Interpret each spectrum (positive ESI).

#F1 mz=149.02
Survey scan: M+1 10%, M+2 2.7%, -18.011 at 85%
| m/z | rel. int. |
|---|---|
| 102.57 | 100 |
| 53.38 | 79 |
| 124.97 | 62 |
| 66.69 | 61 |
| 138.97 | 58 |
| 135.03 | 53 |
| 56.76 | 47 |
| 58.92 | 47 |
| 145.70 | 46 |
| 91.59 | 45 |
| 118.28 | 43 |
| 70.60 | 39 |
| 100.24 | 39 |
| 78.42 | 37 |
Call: Tentative composition C8H5O3+. The call may need more than this one scan. Elutes at 242 s. CE 15.

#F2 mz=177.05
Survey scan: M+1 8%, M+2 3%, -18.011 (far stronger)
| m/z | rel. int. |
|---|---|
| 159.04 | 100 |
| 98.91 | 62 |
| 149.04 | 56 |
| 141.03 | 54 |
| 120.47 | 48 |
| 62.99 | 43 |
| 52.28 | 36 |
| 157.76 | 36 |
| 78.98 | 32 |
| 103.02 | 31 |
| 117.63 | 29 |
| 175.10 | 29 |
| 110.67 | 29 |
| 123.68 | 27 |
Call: Tentative composition C10H9O3+. The call may need more than this one scan. Elutes at 533 s. CE 15.

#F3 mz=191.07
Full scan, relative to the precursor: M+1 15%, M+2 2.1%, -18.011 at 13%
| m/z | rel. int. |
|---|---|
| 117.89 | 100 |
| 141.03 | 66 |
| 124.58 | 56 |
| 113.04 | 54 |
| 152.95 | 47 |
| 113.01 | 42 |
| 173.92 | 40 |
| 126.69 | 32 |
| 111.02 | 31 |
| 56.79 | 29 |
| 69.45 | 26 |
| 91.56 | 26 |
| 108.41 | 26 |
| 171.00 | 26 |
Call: Tentative composition C11H11O3+. The call may need more than this one scan. Elutes at 909 s. CE 15.

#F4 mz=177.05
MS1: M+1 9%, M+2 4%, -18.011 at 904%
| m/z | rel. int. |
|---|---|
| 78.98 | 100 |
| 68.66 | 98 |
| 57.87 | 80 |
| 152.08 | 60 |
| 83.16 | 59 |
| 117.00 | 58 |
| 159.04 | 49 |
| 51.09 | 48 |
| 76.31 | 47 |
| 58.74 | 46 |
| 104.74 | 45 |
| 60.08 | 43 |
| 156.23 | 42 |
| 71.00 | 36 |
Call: Tentative composition C10H9O3+. The call may need more than this one scan. Elutes at 1048 s. CE 15.

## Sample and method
Mass spectrometer: Waters SYNAPT G2-S
